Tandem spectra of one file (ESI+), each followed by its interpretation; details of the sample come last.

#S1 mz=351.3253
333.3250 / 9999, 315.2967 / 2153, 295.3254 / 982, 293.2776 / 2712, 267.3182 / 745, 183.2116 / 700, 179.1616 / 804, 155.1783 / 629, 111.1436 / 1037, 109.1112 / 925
Ion formula C23H43O2+; adduct and structure open. A better scan would help confirm this. Much of the strong signal is not assigned to this ion. Retention time: 1736 s.

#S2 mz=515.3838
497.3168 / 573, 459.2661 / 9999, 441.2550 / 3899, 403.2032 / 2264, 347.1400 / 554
Best ion formula, uncertain: C31H51N2O4+. A better scan would help confirm this. Much of the strong signal is not assigned to this ion. Retention time: 1606 s.

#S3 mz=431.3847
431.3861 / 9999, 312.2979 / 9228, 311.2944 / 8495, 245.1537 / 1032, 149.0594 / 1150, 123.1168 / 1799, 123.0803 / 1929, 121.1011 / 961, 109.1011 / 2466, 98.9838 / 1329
Small ions: 123.1168 C9H15+, 121.1011 C9H13+, 109.1011 C8H13+. No formula scored well. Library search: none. Retention time: 1605 s.

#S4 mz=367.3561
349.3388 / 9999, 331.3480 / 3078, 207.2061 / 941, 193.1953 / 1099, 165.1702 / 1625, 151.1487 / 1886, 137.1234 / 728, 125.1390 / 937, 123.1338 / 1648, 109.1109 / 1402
Best ion formula, uncertain: C24H47O2+. Much of the strong signal is not assigned to this ion. Retention time: 1692 s.

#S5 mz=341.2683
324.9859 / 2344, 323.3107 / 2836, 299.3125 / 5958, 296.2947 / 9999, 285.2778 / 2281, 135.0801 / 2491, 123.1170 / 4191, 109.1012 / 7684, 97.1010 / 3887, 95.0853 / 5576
Best ion formula, uncertain: C20H37O4+. Class: Fatty Acyls. Another ion of the same compound would help confirm this. Estimated probability 0.86. Retention time: 1618 s.
Peak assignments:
  95.0853: C7H11+
  97.1010: C7H13+
  109.1012: C8H13+
  123.1170: C9H15+
  135.0801: C9H11O+
  285.2778: C18H37O2+ (C2O2 lost)

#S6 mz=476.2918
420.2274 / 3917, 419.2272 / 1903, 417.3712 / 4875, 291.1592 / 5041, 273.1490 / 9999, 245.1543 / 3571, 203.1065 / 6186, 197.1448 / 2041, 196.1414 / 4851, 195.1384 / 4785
Formula candidates: C27H43NO4P+, score 0.09. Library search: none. Retention time: 1651 s.

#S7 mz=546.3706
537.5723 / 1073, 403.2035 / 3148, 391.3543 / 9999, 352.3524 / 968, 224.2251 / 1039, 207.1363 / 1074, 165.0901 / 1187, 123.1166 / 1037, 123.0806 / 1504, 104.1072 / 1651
Small ions: 123.1166 C9H15+, 123.0806 C8H11O+, 104.1072 C5H14NO+. Commonly read as 104.1072 (choline), though other structures fit. No formula scored well. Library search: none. Retention time: 1649 s.

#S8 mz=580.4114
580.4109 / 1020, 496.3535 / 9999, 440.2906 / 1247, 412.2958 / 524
Best ion formula, uncertain: C35H54N3O4+. Estimated probability 0.64. Retention time: 1625 s.
Peak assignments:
  412.2958: C25H38N3O2+ (C10H16O2 lost)
  440.2906: C26H38N3O3+ (C9H16O lost)
  496.3535: C30H46N3O3+ (C5H8O lost)
  580.4109: precursor

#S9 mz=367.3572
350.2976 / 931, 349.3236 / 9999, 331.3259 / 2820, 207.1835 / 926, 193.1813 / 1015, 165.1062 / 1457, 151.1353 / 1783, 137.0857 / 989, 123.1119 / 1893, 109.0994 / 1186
Best ion formula, uncertain: C24H47O2+. Much of the strong signal is not assigned to this ion. Retention time: 1620 s.

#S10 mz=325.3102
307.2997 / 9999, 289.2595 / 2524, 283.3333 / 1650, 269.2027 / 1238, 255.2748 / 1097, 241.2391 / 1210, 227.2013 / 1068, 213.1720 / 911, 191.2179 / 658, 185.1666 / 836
Likely formula C21H40O2 ([M+H]+, ion C21H41O2+). Estimated probability 0.74. Retention time: 1703 s.
Peak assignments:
  227.2013: C14H27O2+ (C7H14 lost)
  307.2997: C21H39O+ (H2O lost)

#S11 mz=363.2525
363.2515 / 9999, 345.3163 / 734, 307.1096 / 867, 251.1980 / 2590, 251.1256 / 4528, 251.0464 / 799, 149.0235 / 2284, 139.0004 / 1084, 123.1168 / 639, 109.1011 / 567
[M+Na]+ of C20H36O4; probably Bis(2-ethylhexyl), CCCCC(CC)COC(=O)C=CC(=O)OCC(CC)CCCC or a near isomer. Class: Fatty Acyls. Estimated probability 0.72. Retention time: 1660 s.
Ranked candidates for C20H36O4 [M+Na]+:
  36% Bis(2-ethylhexyl), CCCCC(CC)COC(=O)C=CC(=O)OCC(CC)CCCC
  7% 2-Butenedioic acid (2Z)-, dioctyl ester, CCCCCCCCOC(=O)C=CC(=O)OCCCCCCCC
  3% bis(6-methylheptyl) (Z)-but-2-enedioate, CC(C)CCCCCOC(=O)C=CC(=O)OCCCCCC(C)C
  54% something else
Peak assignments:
  109.1011: C8H13+
  123.1168: C9H15+
  139.0004: C4H4NaO4+
  251.1256: C12H20NaO4+ (C8H16 lost)
  251.1980: C14H28NaO2+ (C6H8O2 lost)
  363.2515: precursor

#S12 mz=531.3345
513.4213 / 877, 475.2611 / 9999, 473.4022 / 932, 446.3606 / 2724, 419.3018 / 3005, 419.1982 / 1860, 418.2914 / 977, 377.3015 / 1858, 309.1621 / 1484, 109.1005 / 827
Small ions: 109.1005 C8H13+. No formula scored well. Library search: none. Retention time: 1710 s.

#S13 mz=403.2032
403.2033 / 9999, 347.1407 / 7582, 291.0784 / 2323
Best ion formula, uncertain: C23H32O4P+. Estimated probability 0.67. Retention time: 1647 s.
Ranked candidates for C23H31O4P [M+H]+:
  46% Cc1cc2c(c(C(C)(C)C)c1)OP(=O)(O)Oc1c(cc(C)cc1C(C)(C)C)C2
  54% something else
Peak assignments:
  291.0784: C15H16O4P+ (C8H16 lost)
  347.1407: C19H24O4P+ (C4H8 lost)
  403.2033: precursor

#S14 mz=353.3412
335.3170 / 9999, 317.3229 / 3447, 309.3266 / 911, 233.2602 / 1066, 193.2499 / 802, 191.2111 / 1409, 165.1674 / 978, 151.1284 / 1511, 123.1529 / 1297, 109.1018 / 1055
Ion formula C23H45O2+; adduct and structure open. A better scan would help confirm this. Much of the strong signal is not assigned to this ion. Retention time: 1617 s.

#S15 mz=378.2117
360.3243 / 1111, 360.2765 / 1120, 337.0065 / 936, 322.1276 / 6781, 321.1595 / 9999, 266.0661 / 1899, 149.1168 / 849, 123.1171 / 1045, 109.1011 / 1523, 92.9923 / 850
Small ions: 149.1168 C7H17O3+, 123.1171 C9H15+, 109.1011 C8H13+. No formula scored well. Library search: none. Retention time: 1767 s.

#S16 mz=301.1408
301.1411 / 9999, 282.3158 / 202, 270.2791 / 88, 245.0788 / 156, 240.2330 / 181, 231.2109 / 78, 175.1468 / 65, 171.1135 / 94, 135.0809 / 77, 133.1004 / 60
Likely formula C16H22O4 ([M+Na]+, ion C16H22NaO4+). Retention time: 1637 s.

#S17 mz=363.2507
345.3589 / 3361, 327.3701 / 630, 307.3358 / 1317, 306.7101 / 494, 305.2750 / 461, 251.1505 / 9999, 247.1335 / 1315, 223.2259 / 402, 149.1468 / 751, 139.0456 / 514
Ion formula C20H36NaO4+; adduct and structure open. A better scan would help confirm this. Much of the strong signal is not assigned to this ion. Retention time: 1730 s.

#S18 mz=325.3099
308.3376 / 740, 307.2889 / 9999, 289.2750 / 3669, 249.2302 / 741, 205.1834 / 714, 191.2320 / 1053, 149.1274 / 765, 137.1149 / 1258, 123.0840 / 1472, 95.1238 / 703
Ion formula C21H41O2+; adduct and structure open. A better scan would help confirm this. Much of the strong signal is not assigned to this ion. Retention time: 1584 s.

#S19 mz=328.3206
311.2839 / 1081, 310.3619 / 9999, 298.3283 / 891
Ion formula C20H42NO2+; adduct and structure open. Much of the strong signal is not assigned to this ion. Retention time: 1659 s.

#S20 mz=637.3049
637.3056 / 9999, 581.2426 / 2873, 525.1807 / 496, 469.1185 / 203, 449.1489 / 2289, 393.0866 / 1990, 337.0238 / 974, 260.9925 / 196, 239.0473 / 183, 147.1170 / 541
Best ion formula, uncertain: C33H51O8P2+. Estimated probability 0.61. Retention time: 1674 s.
Ranked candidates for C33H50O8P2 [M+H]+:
  41% CC(C)(C)c1ccc(OP2(=O)OCC3(CO2)COP(=O)(Oc2ccc(C(C)(C)C)cc2C(C)(C)C)OC3)c(C(C)(C)C)c1
  59% something else
Peak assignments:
  147.1170: C11H15+
  239.0473: C11H12O4P+
  260.9925: C5H11O8P2+
  337.0238: C11H15O8P2+
  393.0866: C15H23O8P2+
  449.1489: C19H31O8P2+ (C14H20 lost)
  469.1185: C21H27O8P2+ (C12H24 lost)
  525.1807: C25H35O8P2+ (C8H16 lost)
  581.2426: C29H43O8P2+ (C4H8 lost)
  637.3056: precursor

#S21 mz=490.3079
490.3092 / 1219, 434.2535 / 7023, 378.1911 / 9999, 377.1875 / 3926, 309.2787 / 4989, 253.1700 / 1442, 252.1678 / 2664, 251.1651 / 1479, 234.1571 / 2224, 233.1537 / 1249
Best ion formula, uncertain: C28H45NO4P+. Another ion of the same compound would help confirm this. Retention time: 1772 s.

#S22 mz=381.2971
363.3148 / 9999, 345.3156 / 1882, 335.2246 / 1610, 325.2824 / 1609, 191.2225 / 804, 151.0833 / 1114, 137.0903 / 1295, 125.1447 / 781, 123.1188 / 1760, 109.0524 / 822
Best ion formula, uncertain: C21H42NaO4+. A better scan would help confirm this. Much of the strong signal is not assigned to this ion. Retention time: 1752 s.

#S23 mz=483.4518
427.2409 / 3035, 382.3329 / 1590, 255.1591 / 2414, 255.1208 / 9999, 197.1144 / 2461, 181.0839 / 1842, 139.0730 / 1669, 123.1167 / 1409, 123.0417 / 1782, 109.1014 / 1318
Small ions: 123.1167 C9H15+, 109.1014 C8H13+. No formula scored well. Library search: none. Retention time: 1628 s.

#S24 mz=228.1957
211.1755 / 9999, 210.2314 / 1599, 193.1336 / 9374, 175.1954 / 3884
Best ion formula, uncertain: C13H26NO2+. A better scan would help confirm this. Much of the strong signal is not assigned to this ion. Retention time: 1691 s.

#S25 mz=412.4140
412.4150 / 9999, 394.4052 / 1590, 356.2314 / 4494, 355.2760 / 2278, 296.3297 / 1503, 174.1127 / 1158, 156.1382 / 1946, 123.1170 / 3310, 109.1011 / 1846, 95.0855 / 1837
Losses from the precursor: H2O to 394.4052. Small ions: 174.1127 C8H16NO3+, 123.1170 C9H15+, 109.1011 C8H13+, 95.0855 C7H11+. No formula scored well. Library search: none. Retention time: 1727 s.

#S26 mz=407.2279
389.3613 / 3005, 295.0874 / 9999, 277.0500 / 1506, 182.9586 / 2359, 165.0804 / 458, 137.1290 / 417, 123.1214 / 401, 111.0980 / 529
Best ion formula, uncertain: C20H39O4S2+. A better scan would help confirm this. Much of the strong signal is not assigned to this ion. Retention time: 1660 s.

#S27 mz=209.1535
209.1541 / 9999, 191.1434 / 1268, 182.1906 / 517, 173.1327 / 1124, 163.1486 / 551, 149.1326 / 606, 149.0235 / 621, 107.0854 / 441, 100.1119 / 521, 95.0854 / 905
Likely formula C13H20O2 ([M+H]+, ion C13H21O2+). Estimated probability 0.75. Retention time: 1711 s.
Peak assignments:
  95.0854: C7H11+ (C6H10O2 lost)
  107.0854: C8H11+ (C5H10O2 lost)
  149.1326: C11H17+ (C2H4O2 lost)
  163.1486: C12H19+ (CH2O2 lost)
  173.1327: C13H17+ (2 H2O lost)
  191.1434: C13H19O+ (H2O lost)
  209.1541: precursor

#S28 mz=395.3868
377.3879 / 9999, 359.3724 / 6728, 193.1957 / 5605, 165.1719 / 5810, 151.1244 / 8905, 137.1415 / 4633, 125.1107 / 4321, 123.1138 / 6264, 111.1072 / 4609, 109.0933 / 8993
Ion formula C26H51O2+; adduct and structure open. A better scan would help confirm this. Much of the strong signal is not assigned to this ion. Retention time: 1717 s.

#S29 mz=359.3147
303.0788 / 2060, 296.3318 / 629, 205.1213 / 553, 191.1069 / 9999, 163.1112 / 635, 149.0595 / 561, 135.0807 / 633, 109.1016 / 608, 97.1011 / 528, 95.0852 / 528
Best ion formula, uncertain: C21H43O4+. A better scan would help confirm this. Retention time: 1680 s.

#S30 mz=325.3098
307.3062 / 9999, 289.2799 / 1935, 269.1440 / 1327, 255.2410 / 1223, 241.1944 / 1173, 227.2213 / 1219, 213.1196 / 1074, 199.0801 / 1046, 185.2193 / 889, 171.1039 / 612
Ion formula C21H41O2+; adduct and structure open. A better scan would help confirm this. Much of the strong signal is not assigned to this ion. Retention time: 1765 s.

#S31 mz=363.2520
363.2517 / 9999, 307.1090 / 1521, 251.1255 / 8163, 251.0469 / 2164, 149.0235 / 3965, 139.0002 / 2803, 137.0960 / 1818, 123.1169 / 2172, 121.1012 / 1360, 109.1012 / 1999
Best ion formula, uncertain: C22H35O4+. This spectrum alone may not be enough to confirm it. Estimated probability 0.69. Retention time: 1592 s.
Peak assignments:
  109.1012: C8H13+
  121.1012: C9H13+
  123.1169: C9H15+
  137.0960: C9H13O+
  149.0235: C8H5O3+
  363.2517: precursor

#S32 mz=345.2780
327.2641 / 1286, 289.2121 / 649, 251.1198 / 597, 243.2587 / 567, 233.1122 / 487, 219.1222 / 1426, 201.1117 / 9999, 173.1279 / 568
Ion formula C23H37O2+; adduct and structure open. A better scan would help confirm this. Much of the strong signal is not assigned to this ion. Retention time: 1724 s.

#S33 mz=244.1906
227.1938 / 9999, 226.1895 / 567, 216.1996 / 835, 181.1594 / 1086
Best ion formula, uncertain: C13H26NO3+. A better scan would help confirm this. Much of the strong signal is not assigned to this ion. Retention time: 1591 s.

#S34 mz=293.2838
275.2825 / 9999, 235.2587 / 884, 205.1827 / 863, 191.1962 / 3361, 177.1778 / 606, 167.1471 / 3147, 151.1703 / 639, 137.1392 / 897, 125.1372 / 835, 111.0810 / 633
Ion formula C20H37O+; adduct and structure open. A better scan would help confirm this. Much of the strong signal is not assigned to this ion. Retention time: 1654 s.

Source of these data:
Species: Homo sapiens
Acquired on: LTQ Orbitrap Velos
Sample: material: primary human microvascular endothelial cells; treatment: mock infection; method: lipidomics, positive mode, HSS T3 column, LTQ Orbitrap Velos; time: 48 h; extract: MPLEx chloroform phase (lipids)
Data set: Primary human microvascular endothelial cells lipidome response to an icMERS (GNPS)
